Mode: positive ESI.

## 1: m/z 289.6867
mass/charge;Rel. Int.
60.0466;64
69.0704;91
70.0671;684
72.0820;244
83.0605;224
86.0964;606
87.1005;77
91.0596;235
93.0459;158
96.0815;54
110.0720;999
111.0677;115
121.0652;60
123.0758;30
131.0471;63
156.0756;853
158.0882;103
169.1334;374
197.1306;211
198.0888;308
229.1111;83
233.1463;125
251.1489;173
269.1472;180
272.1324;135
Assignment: Low-mass fragments fit 86.0964 C5H12N+, 83.0605 C4H7N2+, 72.0820 C4H10N+, 69.0704 C5H9+. Commonly read as 86.0964 (leucine or isoleucine immonium), though other structures fit. Elutes at 8.4 min.

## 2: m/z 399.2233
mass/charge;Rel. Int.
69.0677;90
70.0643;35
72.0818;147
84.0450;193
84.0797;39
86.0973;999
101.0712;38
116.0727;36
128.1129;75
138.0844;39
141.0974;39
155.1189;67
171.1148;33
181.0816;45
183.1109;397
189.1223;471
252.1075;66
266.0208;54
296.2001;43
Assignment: Likely formula C18H30N4O6 ([M+H]+, ion C18H31N4O6+). Estimated probability 0.84. Elutes at 8.4 min.
Peak assignments: 189.1223 C8H17N2O3+ | 181.0816 C5H13N2O5+ | 155.1189 C8H15N2O+ | 86.0973 C5H12N+ | 84.0450 C4H6NO+ | 72.0818 C4H10N+

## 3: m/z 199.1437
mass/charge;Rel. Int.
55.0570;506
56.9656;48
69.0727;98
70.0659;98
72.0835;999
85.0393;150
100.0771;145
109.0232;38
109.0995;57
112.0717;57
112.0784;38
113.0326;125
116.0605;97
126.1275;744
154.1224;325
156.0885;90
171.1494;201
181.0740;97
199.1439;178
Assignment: Precursor loses CO to 171.1494, CH3NO to 154.1224. Low-mass fragments fit 126.1275 C8H16N+, 85.0393 C3H5N2O+, 70.0659 C4H8N+. Elutes at 8.5 min.

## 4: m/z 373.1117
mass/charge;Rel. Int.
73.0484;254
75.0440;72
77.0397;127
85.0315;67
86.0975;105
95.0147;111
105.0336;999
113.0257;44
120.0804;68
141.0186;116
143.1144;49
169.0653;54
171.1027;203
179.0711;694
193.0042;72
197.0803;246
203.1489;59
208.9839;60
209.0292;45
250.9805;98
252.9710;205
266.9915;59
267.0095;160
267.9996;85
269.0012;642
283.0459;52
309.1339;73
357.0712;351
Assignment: Precursor loses C6H8O6 to 197.0803. Low-mass fragments fit 120.0804 C8H10N+, 86.0975 C5H12N+, 77.0397 C6H5+, 75.0440 C3H7O2+. Elutes at 8.5 min.

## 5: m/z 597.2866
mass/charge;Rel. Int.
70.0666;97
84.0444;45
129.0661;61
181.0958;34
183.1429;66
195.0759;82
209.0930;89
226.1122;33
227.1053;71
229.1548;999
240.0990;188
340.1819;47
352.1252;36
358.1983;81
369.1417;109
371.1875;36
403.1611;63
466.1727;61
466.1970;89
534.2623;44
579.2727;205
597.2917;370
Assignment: Likely formula C26H40N6O10 ([M+H]+, ion C26H41N6O10+). This scan alone may not settle the call. Estimated probability 0.90. Elutes at 8.5 min.
Peak assignments: 597.2917 C26H41N6O10+ (precursor) | 369.1417 C15H21N4O7+ | 358.1983 C16H28N3O6+ | 240.0990 C10H14N3O4+ | 229.1548 C11H21N2O3+ | 209.0930 C10H13N2O3+ | 195.0759 C9H11N2O3+ | 129.0661 C5H9N2O2+ | 84.0444 C4H6NO+
Structure candidates for C26H40N6O10 [M+H]+, most likely first: CCC(C)C(NC(=O)C1CCCN1C(=O)C(CCC(N)=O)NC(=O)C(CCC(=O)O)NC(=O)C1CCC(=O)N1)C(=O)O (in silico) 10% | not listed 90%

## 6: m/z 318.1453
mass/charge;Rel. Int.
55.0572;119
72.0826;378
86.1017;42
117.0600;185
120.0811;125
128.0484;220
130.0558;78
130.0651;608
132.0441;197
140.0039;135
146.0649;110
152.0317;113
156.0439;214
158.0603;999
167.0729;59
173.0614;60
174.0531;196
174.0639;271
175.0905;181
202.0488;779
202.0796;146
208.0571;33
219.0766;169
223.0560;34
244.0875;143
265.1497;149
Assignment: Ion formula probably C16H20N3O4+. Estimated probability 0.57. Elutes at 8.5 min.
Peak assignments: 219.0766 C11H11N2O3+ loss of C5H9NO | 202.0488 C11H8NO3+ | 158.0603 C10H8NO+ | 156.0439 C10H6NO+ | 132.0441 C8H6NO+ | 130.0651 C9H8N+ | 128.0484 C9H6N+ | 120.0811 C8H10N+

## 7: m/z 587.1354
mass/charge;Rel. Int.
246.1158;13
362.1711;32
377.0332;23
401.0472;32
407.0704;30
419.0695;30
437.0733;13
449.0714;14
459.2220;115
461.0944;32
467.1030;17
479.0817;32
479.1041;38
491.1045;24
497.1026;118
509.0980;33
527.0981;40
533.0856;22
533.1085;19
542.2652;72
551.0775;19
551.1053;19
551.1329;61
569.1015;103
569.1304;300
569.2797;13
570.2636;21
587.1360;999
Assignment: Likely formula C26H28O14 ([M+Na]+, ion C26H28NaO14+). Likely class: Flavonoids. Estimated probability 0.79. Elutes at 8.5 min.
Peak assignments: 587.1360 C26H28NaO14+ (precursor) | 569.1304 C26H26NaO13+ loss of H2O | 497.1026 C23H22NaO11+ loss of C3H6O3 | 461.0944 C18H21O14+ | 437.0733 C19H17O12+ | 401.0472 C17H14NaO10+ | 362.1711 C20H26O6+•
Structure candidates for C26H28O14 [M+Na]+, most likely first: Apigenin 6-C-glucoside 8-C-arabinoside, O=c1cc(-c2ccc(O)cc2)oc2c(C3OC(CO)C(O)C3O)c(O)c(C3OC(CO)C(O)C(O)C3O)c(O)c12 6% | Schaftoside, O=c1cc(-c2ccc(O)cc2)oc2c(C3OCC(O)C(O)C3O)c(O)c(C3OC(CO)C(O)C(O)C3O)c(O)c12 5% | Isoschaftoside, O=c1cc(-c2ccc(O)cc2)oc2c(C3OC(CO)C(O)C(O)C3O)c(O)c(C3OCC(O)C(O)C3O)c(O)c12 4% | not listed 85%

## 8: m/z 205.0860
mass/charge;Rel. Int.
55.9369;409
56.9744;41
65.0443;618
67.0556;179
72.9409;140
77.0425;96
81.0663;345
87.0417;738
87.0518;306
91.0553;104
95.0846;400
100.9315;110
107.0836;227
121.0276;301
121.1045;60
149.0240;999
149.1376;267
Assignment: Ion formula probably C12H13O3+. The call may need more than this one scan. Some main peaks are unassigned, so the spectrum may be mixed. Elutes at 8.5 min.

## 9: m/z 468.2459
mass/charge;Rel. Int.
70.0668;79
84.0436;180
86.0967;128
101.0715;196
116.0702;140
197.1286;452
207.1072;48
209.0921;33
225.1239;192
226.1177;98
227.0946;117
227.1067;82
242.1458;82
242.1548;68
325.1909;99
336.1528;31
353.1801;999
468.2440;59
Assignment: Low-mass fragments fit 116.0702 C5H10NO2+, 101.0715 C4H9N2O+, 86.0967 C5H12N+. Elutes at 8.5 min.

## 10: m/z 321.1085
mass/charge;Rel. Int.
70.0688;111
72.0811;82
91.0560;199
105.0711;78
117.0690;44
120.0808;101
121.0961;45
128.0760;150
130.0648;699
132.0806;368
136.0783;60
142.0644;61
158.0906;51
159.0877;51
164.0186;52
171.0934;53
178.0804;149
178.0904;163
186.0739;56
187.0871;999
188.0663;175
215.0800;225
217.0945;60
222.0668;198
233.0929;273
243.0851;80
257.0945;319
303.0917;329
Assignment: Likely formula C15H16N2O6 ([M+H]+, ion C15H17N2O6+). Estimated probability 0.82. Elutes at 8.5 min.
Peak assignments: 243.0851 C11H15O6+ loss of C4H2N2 | 233.0929 C12H13N2O3+ loss of C3H4O3 | 215.0800 C9H13NO5+• | 187.0871 C11H11N2O+ | 164.0186 C4H6NO6+ | 142.0644 C10H8N+ | 132.0806 C9H10N+ | 130.0648 C9H8N+ | 120.0808 C8H10N+ | 117.0690 C9H9+ | 105.0711 C8H9+ | 72.0811 C4H10N+

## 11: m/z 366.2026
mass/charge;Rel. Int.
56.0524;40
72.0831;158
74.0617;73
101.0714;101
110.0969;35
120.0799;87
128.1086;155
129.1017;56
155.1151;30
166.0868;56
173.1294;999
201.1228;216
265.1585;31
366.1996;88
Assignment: [M+H]+ of C18H27N3O5; a weak lead is Thr-Val-Phe, CC(C)C(NC(=O)C(N)C(C)O)C(=O)NC(Cc1ccccc1)C(=O)O or something close to it. Estimated probability 0.53. Elutes at 8.5 min.
Peak assignments: 366.1996 C18H28N3O5+ (precursor) | 201.1228 C9H17N2O3+ | 173.1294 C8H17N2O2+ | 166.0868 C9H12NO2+ | 129.1017 C6H13N2O+ | 120.0799 C8H10N+ | 101.0714 C4H9N2O+
Structure candidates for C18H27N3O5 [M+H]+, most likely first: Thr-Val-Phe, CC(C)C(NC(=O)C(N)C(C)O)C(=O)NC(Cc1ccccc1)C(=O)O 53% | not listed 47%

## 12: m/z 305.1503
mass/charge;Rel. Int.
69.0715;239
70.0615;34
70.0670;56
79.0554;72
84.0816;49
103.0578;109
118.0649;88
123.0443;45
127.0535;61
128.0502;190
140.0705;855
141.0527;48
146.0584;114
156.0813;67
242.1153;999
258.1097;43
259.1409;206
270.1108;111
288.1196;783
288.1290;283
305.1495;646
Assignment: Low-mass fragments fit 156.0813 C11H10N+, 128.0502 C9H6N+, 118.0649 C8H8N+, 79.0554 C6H7+. Elutes at 8.6 min.

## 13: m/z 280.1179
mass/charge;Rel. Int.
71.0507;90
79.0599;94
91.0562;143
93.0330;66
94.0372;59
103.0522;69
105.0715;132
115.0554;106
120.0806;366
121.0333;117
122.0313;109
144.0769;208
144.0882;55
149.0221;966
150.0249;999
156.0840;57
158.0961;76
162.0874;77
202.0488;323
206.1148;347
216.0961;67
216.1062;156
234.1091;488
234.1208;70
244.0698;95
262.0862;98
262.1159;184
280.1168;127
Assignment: Low-mass fragments fit 158.0961 C11H12N+, 120.0806 C8H10N+, 115.0554 C9H7+. Commonly read as 120.0806 (phenylalanine immonium), though other structures fit. Elutes at 8.6 min.

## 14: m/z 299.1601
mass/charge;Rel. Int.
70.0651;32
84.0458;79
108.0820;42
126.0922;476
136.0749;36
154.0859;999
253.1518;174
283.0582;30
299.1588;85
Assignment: Likely formula C14H22N2O5 ([M+H]+, ion C14H23N2O5+). Estimated probability 0.75. Elutes at 8.6 min.
Peak assignments: 299.1588 C14H23N2O5+ (precursor) | 154.0859 C8H12NO2+ | 126.0922 C7H12NO+ | 108.0820 C7H10N+

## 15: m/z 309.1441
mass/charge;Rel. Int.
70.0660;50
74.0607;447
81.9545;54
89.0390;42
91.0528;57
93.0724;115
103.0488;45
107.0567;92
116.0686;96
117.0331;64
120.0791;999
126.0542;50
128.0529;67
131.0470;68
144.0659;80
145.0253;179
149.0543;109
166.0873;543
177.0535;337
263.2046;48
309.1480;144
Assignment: Likely formula C15H20N2O5 ([M+H]+, ion C15H21N2O5+). Estimated probability 0.83. Elutes at 8.6 min.
Peak assignments: 309.1480 C15H21N2O5+ (precursor) | 166.0873 C9H12NO2+ | 145.0253 C4H5N2O4+ | 144.0659 C6H10NO3+ | 126.0542 C6H8NO2+ | 117.0331 C8H5O+ | 89.0390 C7H5+ | 74.0607 C3H8NO+ | 70.0660 C4H8N+

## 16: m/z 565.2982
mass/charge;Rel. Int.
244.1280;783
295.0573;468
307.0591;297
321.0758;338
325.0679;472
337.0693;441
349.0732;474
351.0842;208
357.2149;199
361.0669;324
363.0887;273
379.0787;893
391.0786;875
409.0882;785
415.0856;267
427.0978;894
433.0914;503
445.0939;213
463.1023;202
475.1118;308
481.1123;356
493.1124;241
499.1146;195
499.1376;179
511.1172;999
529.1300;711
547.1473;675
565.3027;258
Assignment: Ion formula probably C26H41N6O8+. The call may need more than this one scan. Some main peaks are unassigned, so the spectrum may be mixed. Elutes at 8.6 min.

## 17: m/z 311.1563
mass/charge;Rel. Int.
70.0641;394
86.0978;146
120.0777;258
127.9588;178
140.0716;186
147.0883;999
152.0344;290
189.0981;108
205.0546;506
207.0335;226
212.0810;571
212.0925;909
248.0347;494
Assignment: Low-mass fragments fit 140.0716 C7H10NO2+, 70.0641 C4H8N+. Commonly read as 70.0641 (proline immonium), though other structures fit. Elutes at 8.6 min.

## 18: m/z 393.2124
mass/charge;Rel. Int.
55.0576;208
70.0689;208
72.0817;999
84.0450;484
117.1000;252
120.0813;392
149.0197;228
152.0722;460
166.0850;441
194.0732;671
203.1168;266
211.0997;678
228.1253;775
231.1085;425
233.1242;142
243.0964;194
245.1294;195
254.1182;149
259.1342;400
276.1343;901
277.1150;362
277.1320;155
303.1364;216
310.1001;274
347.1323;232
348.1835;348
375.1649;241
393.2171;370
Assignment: Ion formula probably C19H29N4O5+. Estimated probability 0.57. Elutes at 8.6 min.
Peak assignments: 393.2171 C19H29N4O5+ (precursor) | 276.1343 C14H18N3O3+ | 259.1342 C16H19O3+ | 254.1182 C16H16NO2+ | 245.1294 C14H17N2O2+ | 243.0964 C10H15N2O5+ | 233.1242 C8H17N4O4+ | 231.1085 C8H15N4O4+ | 228.1253 C14H16N2O+• | 203.1168 C12H15N2O+ | 194.0732 C14H10O+• | 149.0197 C3H5N2O5+ | 120.0813 C8H10N+ | 84.0450 C4H6NO+ | 72.0817 C4H10N+
Structure candidates for C19H28N4O5 [M+H]+, most likely first: Val-Gln-Phe, CC(C)C(N)C(=O)NC(CCC(N)=O)C(=O)NC(Cc1ccccc1)C(=O)O 8% | CC(C)C(N)C(=O)NC(=O)CCC(N)C(=O)NC(Cc1ccccc1)C(=O)O (in silico) 5% | Gln-Val-Phe, CC(C)C(NC(=O)C(N)CCC(N)=O)C(=O)NC(Cc1ccccc1)C(=O)O 4% | not listed 83%

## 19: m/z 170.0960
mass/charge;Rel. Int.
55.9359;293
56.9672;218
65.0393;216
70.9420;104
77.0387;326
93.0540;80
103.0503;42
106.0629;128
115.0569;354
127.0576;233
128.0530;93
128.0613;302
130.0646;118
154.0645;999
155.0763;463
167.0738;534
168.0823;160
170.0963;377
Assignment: Ion formula probably C12H12N+. The call may need more than this one scan. Elutes at 8.6 min.

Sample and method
Source given for the study: vinegar
Mass spectrometer: Agilent 5977B,  TripleTOF5600
Material: commercial vinegar
Title: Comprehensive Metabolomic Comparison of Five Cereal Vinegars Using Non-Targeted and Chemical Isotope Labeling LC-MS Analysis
Keywords: GC-MS, LC-MS
